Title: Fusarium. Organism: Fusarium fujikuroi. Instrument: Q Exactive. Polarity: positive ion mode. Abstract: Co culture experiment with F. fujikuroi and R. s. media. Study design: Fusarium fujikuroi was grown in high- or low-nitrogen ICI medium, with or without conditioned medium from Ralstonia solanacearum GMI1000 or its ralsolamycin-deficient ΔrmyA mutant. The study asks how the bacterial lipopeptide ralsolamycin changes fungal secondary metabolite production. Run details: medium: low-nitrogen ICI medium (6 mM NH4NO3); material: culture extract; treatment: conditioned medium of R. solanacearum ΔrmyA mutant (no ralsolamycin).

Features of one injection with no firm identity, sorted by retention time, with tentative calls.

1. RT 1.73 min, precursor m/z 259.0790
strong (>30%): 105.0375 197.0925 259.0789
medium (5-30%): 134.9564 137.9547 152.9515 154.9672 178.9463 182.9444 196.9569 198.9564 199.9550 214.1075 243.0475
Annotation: Unassigned.

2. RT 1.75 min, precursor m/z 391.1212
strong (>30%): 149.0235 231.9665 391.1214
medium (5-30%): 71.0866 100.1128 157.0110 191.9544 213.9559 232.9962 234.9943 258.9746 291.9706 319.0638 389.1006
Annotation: Likely metal adduct ion. (p = 0.62)

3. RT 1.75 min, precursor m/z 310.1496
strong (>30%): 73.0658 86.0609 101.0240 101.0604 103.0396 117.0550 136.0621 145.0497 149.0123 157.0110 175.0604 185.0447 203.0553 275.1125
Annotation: Ion formula probably C12H24NO8+. (p = 0.79).
Peaks:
- 275.1125 C12H19O7+ (loss of H2O + NH3)
- 175.0604 C7H11O5+ (loss of C5H13NO3)
- 145.0497 C6H9O4+ (loss of C6H15NO4)
- 117.0550 C5H9O3+ (loss of C7H15NO5)
- 103.0396 C4H7O3+
- 101.0604 C5H9O2+
- 101.0240 C4H5O3+
- 73.0658 C4H9O+

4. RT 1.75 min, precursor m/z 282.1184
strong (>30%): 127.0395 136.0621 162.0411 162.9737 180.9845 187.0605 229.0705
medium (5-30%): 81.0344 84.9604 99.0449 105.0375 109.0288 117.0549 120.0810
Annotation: Precursor loses C6H10O4 to 136.0621. Low-mass fragments fit 136.0621 C5H6N5+, 117.0549 C5H9O3+, 99.0449 C5H7O2+, 81.0344 C5H5O+.

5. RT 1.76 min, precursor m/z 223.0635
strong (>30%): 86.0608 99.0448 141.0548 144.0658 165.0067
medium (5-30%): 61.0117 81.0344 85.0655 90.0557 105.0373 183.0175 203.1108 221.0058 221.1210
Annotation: Low-mass fragments fit 144.0658 C6H10NO3+, 99.0448 C5H7O2+, 85.0655 C5H9O+, 81.0344 C5H5O+.

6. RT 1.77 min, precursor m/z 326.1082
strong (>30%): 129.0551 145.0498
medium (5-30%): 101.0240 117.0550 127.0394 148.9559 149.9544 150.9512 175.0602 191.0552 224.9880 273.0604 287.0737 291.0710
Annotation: C11H20NO10+; most likely C11H16O10 as [M+NH4]+. No structure assigned. (p = 0.80).
Peaks:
- 291.0710 C11H15O9+ (loss of H2O + NH3)
- 273.0604 C11H13O8+ (loss of 2 H2O + NH3)
- 224.9880 C5H5O10+ (loss of C6H15N)
- 191.0552 C7H11O6+ (loss of C4H9NO4)
- 175.0602 C7H11O5+ (loss of C4H9NO5)
- 145.0498 C6H9O4+ (loss of C5H11NO6)
- 129.0551 C6H9O3+ (loss of C5H11NO7)
- 127.0394 C6H7O3+ (loss of C5H13NO7)
- 117.0550 C5H9O3+
- 101.0240 C4H5O3+

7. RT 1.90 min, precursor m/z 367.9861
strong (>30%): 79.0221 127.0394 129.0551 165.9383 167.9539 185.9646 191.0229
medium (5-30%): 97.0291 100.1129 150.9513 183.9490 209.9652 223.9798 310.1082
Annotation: Tentative formulas, best first: C9H12N3O7P2S+, score 0.18. Low-mass fragments fit 129.0551 C6H9O3+, 127.0394 C6H7O3+, 100.1129 C6H14N+, 97.0291 C5H5O2+.

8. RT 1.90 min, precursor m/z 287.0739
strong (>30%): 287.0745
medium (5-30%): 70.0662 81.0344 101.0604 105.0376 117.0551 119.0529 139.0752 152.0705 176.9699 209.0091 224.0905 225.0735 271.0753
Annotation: Low-mass fragments fit 117.0551 C5H9O3+, 101.0604 C5H9O2+, 81.0344 C5H5O+.

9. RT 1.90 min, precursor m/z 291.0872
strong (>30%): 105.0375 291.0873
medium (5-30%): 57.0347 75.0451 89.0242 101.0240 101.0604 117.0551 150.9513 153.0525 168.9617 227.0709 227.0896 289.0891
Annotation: Low-mass fragments fit 117.0551 C5H9O3+, 101.0604 C5H9O2+, 101.0240 C4H5O3+, 89.0242 C3H5O3+, 75.0451 C3H7O2+.

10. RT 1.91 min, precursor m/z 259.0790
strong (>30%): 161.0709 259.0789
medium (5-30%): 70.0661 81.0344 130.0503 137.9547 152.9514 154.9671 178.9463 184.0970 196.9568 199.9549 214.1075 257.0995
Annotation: Low-mass fragments fit 130.0503 C5H8NO3+, 81.0344 C5H5O+.

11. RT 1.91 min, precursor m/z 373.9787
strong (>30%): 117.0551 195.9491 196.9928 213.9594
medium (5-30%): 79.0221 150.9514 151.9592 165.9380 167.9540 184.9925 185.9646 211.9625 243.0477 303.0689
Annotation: Likely inorganic or metal-containing ion. (p = 0.80)

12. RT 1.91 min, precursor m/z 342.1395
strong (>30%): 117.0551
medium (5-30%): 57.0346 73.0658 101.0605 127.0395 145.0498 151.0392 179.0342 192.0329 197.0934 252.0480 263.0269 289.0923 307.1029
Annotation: C12H24NO10+; most likely C12H20O10 as [M+NH4]+. No structure assigned. (p = 0.77).
Peaks:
- 307.1029 C12H19O9+ (loss of H2O + NH3)
- 289.0923 C12H17O8+ (loss of 2 H2O + NH3)
- 179.0342 C9H7O4+ (loss of C3H17NO6)
- 151.0392 C8H7O3+ (loss of C4H17NO7)
- 145.0498 C6H9O4+ (loss of C6H15NO6)
- 127.0395 C6H7O3+
- 117.0551 C5H9O3+
- 101.0605 C5H9O2+
- 73.0658 C4H9O+
- 57.0346 C3H5O+

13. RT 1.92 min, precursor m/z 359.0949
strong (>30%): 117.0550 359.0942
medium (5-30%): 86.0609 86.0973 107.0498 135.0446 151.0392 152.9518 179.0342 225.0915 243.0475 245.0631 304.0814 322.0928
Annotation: Low-mass fragments fit 117.0550 C5H9O3+, 107.0498 C7H7O+, 86.0973 C5H12N+, 86.0609 C4H8NO+.

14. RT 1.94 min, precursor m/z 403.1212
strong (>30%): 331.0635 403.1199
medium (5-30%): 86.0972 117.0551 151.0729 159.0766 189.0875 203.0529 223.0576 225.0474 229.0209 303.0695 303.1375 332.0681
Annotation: Precursor loses C6H12O6 to 223.0576. Low-mass fragments fit 159.0766 C6H11N2O3+, 117.0551 C5H9O3+, 86.0972 C5H12N+.

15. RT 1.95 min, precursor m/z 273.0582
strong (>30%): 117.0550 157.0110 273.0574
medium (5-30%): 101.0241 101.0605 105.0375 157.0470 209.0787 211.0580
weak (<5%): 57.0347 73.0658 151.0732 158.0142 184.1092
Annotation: Tentative formulas, best first: C15H13O3S+, score 0.53; C9H14NaO8+, score 0.27. Top candidate: [M+H]+ of C15H12O3S. Assuming C15H13O3S+: main product ions: 211.0580 C14H11S+, 101.0241 C4H5O3+, 57.0347 C3H5O+.
